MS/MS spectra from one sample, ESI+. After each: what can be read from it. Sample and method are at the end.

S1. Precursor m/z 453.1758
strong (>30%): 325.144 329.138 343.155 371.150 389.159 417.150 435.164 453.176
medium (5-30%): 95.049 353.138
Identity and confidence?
Likely formula C22H28O10 ([M+H]+, ion C22H29O10+). Estimated probability 0.89. Observed at 317 s.
Peaks: 95.049 = C6H7O+ | 325.144 = C20H21O4+ | 329.138 = C19H21O5+ | 343.155 = C20H23O5+ | 353.138 = C21H21O5+ | 371.150 = C21H23O6+ (loss of CH6O4) | 389.159 = C21H25O7+ (loss of CH2O2 + H2O) | 453.176 = C22H29O10+ precursor

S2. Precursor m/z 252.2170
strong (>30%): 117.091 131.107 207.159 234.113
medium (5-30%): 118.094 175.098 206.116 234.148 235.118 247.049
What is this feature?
Likely formula C12H26O4 ([M+NH4]+, ion C12H30NO4+). Likely class: Organooxygen compounds. Estimated probability 0.87. Observed at 272 s.
Peaks: 117.091 = C6H13O2+ | 131.107 = C7H15O2+ | 207.159 = C10H23O4+ (loss of C2H7N)

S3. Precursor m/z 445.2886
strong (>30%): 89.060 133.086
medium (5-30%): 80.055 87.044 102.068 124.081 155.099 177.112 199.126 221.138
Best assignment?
Small ions: 133.086 C6H13O3+, 89.060 C4H9O2+, 87.044 C4H7O2+. Observed at 321 s.

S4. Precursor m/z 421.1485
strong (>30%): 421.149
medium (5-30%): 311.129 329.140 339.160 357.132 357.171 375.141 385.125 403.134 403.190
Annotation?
Best ion formula, uncertain: C21H25O9+. This scan alone may not settle the call. Estimated probability 0.77. Observed at 285 s.
Peaks: 311.129 = C19H19O4+ | 421.149 = C21H25O9+ precursor

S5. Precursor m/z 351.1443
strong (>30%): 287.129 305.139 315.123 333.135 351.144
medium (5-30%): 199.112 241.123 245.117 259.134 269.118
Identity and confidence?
Likely formula C18H22O7 ([M+H]+, ion C18H23O7+). Estimated probability 0.89. Observed at 295 s.
Peaks: 199.112 = C14H15O+ | 241.123 = C16H17O2+ | 245.117 = C15H17O3+ | 259.134 = C16H19O3+ (loss of C2H4O4) | 269.118 = C17H17O3+ (loss of CH6O4) | 287.129 = C17H19O4+ (loss of CH2O2 + H2O) | 305.139 = C17H21O5+ (loss of CH2O2) | 315.123 = C18H19O5+ (loss of 2 H2O) | 351.144 = C18H23O7+ precursor

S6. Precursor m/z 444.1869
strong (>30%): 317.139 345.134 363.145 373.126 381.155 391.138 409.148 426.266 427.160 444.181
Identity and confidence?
Likely formula C20H26O10 ([M+NH4]+, ion C20H30NO10+). Estimated probability 0.95. Observed at 292 s.
Peaks: 317.139 = C18H21O5+ | 345.134 = C19H21O6+ (loss of CH9NO4) | 363.145 = C19H23O7+ (loss of CH7NO3) | 381.155 = C19H25O8+ (loss of CH5NO2) | 391.138 = C20H23O8+ (loss of 2 H2O + NH3) | 427.160 = C20H27O10+ (loss of NH3)

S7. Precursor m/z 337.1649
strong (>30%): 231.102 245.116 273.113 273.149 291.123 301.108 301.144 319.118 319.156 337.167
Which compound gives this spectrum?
Likely formula C18H24O6 ([M+H]+, ion C18H25O6+). Estimated probability 0.93. Observed at 290 s.
Peaks: 231.102 = C14H15O3+ | 273.113 = C16H17O4+ (loss of C2H8O2) | 273.149 = C17H21O3+ (loss of CH2O2 + H2O) | 291.123 = C16H19O5+ (loss of C2H6O) | 301.144 = C18H21O4+ (loss of 2 H2O) | 337.167 = C18H25O6+ precursor

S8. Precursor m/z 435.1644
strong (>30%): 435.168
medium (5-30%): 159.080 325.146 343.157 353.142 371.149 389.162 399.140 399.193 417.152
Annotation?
The ion is C22H27O9+. This scan alone may not settle the call. Observed at 304 s.

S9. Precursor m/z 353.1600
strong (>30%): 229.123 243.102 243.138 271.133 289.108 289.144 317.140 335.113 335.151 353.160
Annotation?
Likely formula C18H24O7 ([M+H]+, ion C18H25O7+). Estimated probability 0.88. Observed at 289 s.
Ranked candidates for C18H24O7 [M+H]+: CC1C(=O)OC2CC34C5CC(C(C)(C)C)C3C(O)OC4(C(=O)O5)C21O: 0.09 | CC(O)C1OC(=O)CC2C1CC1OC(=O)C3(C)C(O)C4OC4C2(C)C13 (in silico): 0.08 | something else: 0.83
Peaks: 229.123 = C15H17O2+ | 243.102 = C15H15O3+ | 243.138 = C16H19O2+ | 271.133 = C17H19O3+ (loss of CH6O4) | 289.108 = C16H17O5+ (loss of C2H8O2) | 289.144 = C17H21O4+ (loss of CH2O2 + H2O) | 317.140 = C18H21O5+ (loss of 2 H2O) | 353.160 = C18H25O7+ precursor

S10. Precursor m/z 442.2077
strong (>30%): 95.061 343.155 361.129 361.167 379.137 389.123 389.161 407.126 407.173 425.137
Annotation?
Likely formula C21H28O9 ([M+NH4]+, ion C21H32NO9+). Observed at 286 s.

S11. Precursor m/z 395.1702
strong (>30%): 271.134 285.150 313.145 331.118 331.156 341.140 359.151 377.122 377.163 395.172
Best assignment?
Likely formula C20H26O8 ([M+H]+, ion C20H27O8+). Estimated probability 0.96. Observed at 312 s.
Peaks: 271.134 = C17H19O3+ | 313.145 = C19H21O4+ (loss of CH6O4) | 331.118 = C18H19O6+ (loss of C2H8O2) | 395.172 = C20H27O8+ precursor

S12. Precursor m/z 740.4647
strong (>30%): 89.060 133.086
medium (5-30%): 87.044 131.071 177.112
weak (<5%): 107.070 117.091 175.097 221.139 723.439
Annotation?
[M+NH4]+ of C32H66O17, probably HO-PEG16-OH, OCCOCCOCCOCCOCCOCCOCCOCCOCCOCCOCCOCCOCCOCCOCCOCCO. Estimated probability 0.84. Observed at 302 s.
Ranked candidates for C32H66O17 [M+NH4]+: HO-PEG16-OH, OCCOCCOCCOCCOCCOCCOCCOCCOCCOCCOCCOCCOCCOCCOCCOCCO: 0.84 | something else: 0.16
Peaks: 87.044 = C4H7O2+ | 89.060 = C4H9O2+ | 131.071 = C6H11O3+ | 133.086 = C6H13O3+ | 177.112 = C8H17O4+

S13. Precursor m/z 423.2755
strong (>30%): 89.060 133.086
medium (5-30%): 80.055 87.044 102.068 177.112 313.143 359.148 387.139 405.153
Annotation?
Small ions: 133.086 C6H13O3+, 89.060 C4H9O2+, 87.044 C4H7O2+. Observed at 314 s.

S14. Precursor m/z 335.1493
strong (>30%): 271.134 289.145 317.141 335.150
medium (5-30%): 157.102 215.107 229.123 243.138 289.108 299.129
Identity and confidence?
Likely formula C18H22O6 ([M+H]+, ion C18H23O6+). Estimated probability 0.88. Observed at 297 s.
Peaks: 157.102 = C12H13+ | 215.107 = C14H15O2+ | 229.123 = C15H17O2+ | 243.138 = C16H19O2+ (loss of C2H4O4) | 271.134 = C17H19O3+ (loss of CH2O2 + H2O) | 289.108 = C16H17O5+ (loss of C2H6O) | 289.145 = C17H21O4+ (loss of CH2O2) | 299.129 = C18H19O4+ (loss of 2 H2O) | 335.150 = C18H23O6+ precursor

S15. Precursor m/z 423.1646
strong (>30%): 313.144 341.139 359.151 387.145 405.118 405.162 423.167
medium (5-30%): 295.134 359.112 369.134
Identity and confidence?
Likely formula C21H26O9 ([M+H]+, ion C21H27O9+). Estimated probability 0.91. Observed at 273 s.
Peaks: 295.134 = C19H19O3+ | 313.144 = C19H21O4+ | 341.139 = C20H21O5+ (loss of CH6O4) | 359.112 = C19H19O7+ (loss of C2H8O2) | 369.134 = C21H21O6+ (loss of 3 H2O) | 387.145 = C21H23O7+ (loss of 2 H2O) | 423.167 = C21H27O9+ precursor

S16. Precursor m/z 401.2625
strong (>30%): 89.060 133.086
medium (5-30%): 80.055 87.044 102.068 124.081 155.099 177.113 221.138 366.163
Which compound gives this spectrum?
Small ions: 133.086 C6H13O3+, 89.060 C4H9O2+, 87.044 C4H7O2+. Observed at 308 s.

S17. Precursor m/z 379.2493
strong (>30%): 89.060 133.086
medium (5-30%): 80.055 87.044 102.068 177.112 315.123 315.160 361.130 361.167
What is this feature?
Best ion formula, uncertain: C22H35O5+. Estimated probability 0.76. Observed at 302 s.
Peaks: 87.044 = C4H7O2+

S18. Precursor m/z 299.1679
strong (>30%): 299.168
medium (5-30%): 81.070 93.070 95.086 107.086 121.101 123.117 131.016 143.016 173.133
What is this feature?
Best ion formula, uncertain: C16H27O3S+. Estimated probability 0.75. Observed at 274 s.
Peaks: 81.070 = C6H9+ | 93.070 = C7H9+ | 95.086 = C7H11+ | 107.086 = C8H11+ | 121.101 = C9H13+ | 123.117 = C9H15+ | 131.016 = C5H7O2S+ | 143.016 = C6H7O2S+ | 173.133 = C13H17+ | 299.168 = C16H27O3S+ precursor

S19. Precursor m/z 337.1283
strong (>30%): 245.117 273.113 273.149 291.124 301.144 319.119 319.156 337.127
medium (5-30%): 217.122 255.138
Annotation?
The ion is C17H21O7+. Estimated probability 0.98. Observed at 297 s.
Peaks: 217.122 = C14H17O2+ | 245.117 = C15H17O3+ (loss of C2H4O4) | 273.113 = C16H17O4+ (loss of CH2O2 + H2O) | 291.124 = C16H19O5+ (loss of CH2O2) | 319.119 = C17H19O6+ (loss of H2O) | 337.127 = C17H21O7+ precursor

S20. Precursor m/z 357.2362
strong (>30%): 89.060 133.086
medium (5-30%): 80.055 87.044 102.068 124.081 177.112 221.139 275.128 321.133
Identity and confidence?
Small ions: 133.086 C6H13O3+, 89.060 C4H9O2+, 87.044 C4H7O2+. Observed at 294 s.

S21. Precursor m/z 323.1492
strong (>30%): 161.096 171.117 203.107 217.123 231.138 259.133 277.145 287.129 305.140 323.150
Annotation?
Likely formula C17H22O6 ([M+H]+, ion C17H23O6+). Estimated probability 0.84. Observed at 303 s.
Ranked candidates for C17H22O6 [M+H]+: CC1CCC23C4C(=O)OC2(OC2OC(=O)C4C2(C)C3(C)C)C1O: 0.07 | Cochliospicin A, CCC1(C)C(=O)C2=C(C(=O)C13CC(O)C(=O)O3)C(C)C(C)OC2: 0.03 | something else: 0.90
Peaks: 161.096 = C11H13O+ | 171.117 = C13H15+ | 203.107 = C13H15O2+ | 217.123 = C14H17O2+ | 231.138 = C15H19O2+ (loss of C2H4O4) | 259.133 = C16H19O3+ (loss of CH2O2 + H2O) | 277.145 = C16H21O4+ (loss of CH2O2) | 287.129 = C17H19O4+ (loss of 2 H2O) | 323.150 = C17H23O6+ precursor

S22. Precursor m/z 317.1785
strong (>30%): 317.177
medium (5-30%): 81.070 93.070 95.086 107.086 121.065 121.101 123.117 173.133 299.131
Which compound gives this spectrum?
Small ions: 173.133 C13H17+, 123.117 C9H15+, 121.101 C9H13+, 107.086 C8H11+, 95.086 C7H11+, 93.070 C7H9+, 81.070 C6H9+. Candidate ion formulas, none certain: C16H29O4S+ (score 0.37, explains 91%). Observed at 296 s.

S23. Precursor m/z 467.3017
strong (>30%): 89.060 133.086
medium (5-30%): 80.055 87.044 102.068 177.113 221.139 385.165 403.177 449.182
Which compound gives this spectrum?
Small ions: 133.086 C6H13O3+, 89.060 C4H9O2+, 87.044 C4H7O2+. Candidate ion formulas, none certain: C26H43O7+ (score 0.16, explains 52%). Observed at 326 s.

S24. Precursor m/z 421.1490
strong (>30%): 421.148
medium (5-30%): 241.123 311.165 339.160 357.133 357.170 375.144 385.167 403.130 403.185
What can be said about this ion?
The ion is C21H25O9+. Estimated probability 0.92. Observed at 310 s.
Peaks: 241.123 = C16H17O2+ | 357.133 = C20H21O6+ (loss of CH2O2 + H2O) | 375.144 = C20H23O7+ (loss of CH2O2) | 421.148 = C21H25O9+ precursor

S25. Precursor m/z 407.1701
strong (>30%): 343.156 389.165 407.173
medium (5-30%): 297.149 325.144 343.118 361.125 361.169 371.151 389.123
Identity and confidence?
Unassigned. Observed at 290 s.

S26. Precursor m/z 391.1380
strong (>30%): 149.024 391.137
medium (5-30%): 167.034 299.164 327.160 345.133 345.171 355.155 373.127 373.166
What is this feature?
Candidate ion formulas, none certain: C20H23O8+ (score 0.77, explains 80%). Top candidate: [M+H]+ of C20H22O8. Assuming C20H23O8+: main product ions: 373.127 C20H21O7+, 345.133 C19H21O6+, 167.034 C8H7O4+, 149.024 C8H5O3+. Observed at 329 s.

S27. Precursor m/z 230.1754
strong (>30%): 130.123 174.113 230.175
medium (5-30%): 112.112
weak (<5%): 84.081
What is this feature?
[M+H]+ of C12H23NO3, probably Icaridin, CCC(C)OC(=O)N1CCCCC1CCO. Estimated probability 0.81. Observed at 287 s.
Ranked candidates for C12H23NO3 [M+H]+: Icaridin, CCC(C)OC(=O)N1CCCCC1CCO: 0.81 | something else: 0.19
Peaks: 112.112 = C7H14N+ | 130.123 = C7H16NO+ | 174.113 = C8H16NO3+ (loss of C4H8) | 230.175 = C12H24NO3+ precursor

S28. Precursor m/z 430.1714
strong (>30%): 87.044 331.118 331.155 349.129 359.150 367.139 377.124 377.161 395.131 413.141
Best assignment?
Likely formula C19H24O10 ([M+NH4]+, ion C19H28NO10+). Estimated probability 0.96. Observed at 274 s.
Peaks: 87.044 = C4H7O2+ | 331.118 = C18H19O6+ (loss of CH9NO4) | 349.129 = C18H21O7+ (loss of CH7NO3) | 367.139 = C18H23O8+ (loss of CH5NO2) | 377.124 = C19H21O8+ (loss of 2 H2O + NH3)

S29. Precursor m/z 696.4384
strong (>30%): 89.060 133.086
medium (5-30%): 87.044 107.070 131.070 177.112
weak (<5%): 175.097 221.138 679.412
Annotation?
[M+NH4]+ of C30H62O16, probably HO-PEG15-OH, OCCOCCOCCOCCOCCOCCOCCOCCOCCOCCOCCOCCOCCOCCOCCO. Estimated probability 0.89. Observed at 295 s.
Ranked candidates for C30H62O16 [M+NH4]+: HO-PEG15-OH, OCCOCCOCCOCCOCCOCCOCCOCCOCCOCCOCCOCCOCCOCCOCCO: 0.89 | something else: 0.11
Peaks: 87.044 = C4H7O2+ | 89.060 = C4H9O2+ | 107.070 = C4H11O3+ | 131.070 = C6H11O3+ | 133.086 = C6H13O3+ | 177.112 = C8H17O4+ | 679.412 = C30H63O16+ (loss of NH3)

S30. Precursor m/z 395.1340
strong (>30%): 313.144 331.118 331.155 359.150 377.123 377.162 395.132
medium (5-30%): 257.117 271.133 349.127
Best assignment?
Likely formula C19H22O9 ([M+H]+, ion C19H23O9+). Estimated probability 0.94. Observed at 279 s.
Peaks: 257.117 = C16H17O3+ | 271.133 = C17H19O3+ | 331.118 = C18H19O6+ (loss of CH2O2 + H2O) | 377.123 = C19H21O8+ (loss of H2O) | 395.132 = C19H23O9+ precursor

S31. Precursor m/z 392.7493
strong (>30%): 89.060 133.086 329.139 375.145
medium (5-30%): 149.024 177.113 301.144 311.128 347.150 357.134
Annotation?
Small ions: 133.086 C6H13O3+, 89.060 C4H9O2+. Observed at 309 s.

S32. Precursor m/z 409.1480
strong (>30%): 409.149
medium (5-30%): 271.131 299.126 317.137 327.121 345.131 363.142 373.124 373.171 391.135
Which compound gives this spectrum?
Best ion formula, uncertain: C20H25O9+. This scan alone may not settle the call. Observed at 292 s.

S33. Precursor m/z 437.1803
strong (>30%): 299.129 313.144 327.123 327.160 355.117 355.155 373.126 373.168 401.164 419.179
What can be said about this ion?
Likely formula C22H28O9 ([M+H]+, ion C22H29O9+). Estimated probability 0.84. Observed at 292 s.
Peaks: 299.129 = C18H19O4+ | 313.144 = C19H21O4+ | 327.123 = C19H19O5+ | 327.160 = C20H23O4+ | 355.117 = C20H19O6+ (loss of C2H10O3) | 355.155 = C21H23O5+ (loss of CH6O4)

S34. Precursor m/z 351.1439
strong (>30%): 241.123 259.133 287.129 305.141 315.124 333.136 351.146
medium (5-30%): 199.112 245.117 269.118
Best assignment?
Likely formula C18H22O7 ([M+H]+, ion C18H23O7+). Estimated probability 0.88. Observed at 271 s.
Peaks: 199.112 = C14H15O+ | 241.123 = C16H17O2+ | 245.117 = C15H17O3+ | 259.133 = C16H19O3+ (loss of C2H4O4) | 269.118 = C17H17O3+ (loss of CH6O4) | 287.129 = C17H19O4+ (loss of CH2O2 + H2O) | 315.124 = C18H19O5+ (loss of 2 H2O) | 351.146 = C18H23O7+ precursor

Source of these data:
Source given for the study: environmental samples
Instrument: Q Exactive
Extract: solid phase extraction (PPL), methanol
Method: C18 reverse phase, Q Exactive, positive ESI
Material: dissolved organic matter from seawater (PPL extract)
Study: Lab ETNP 2017 and 2018
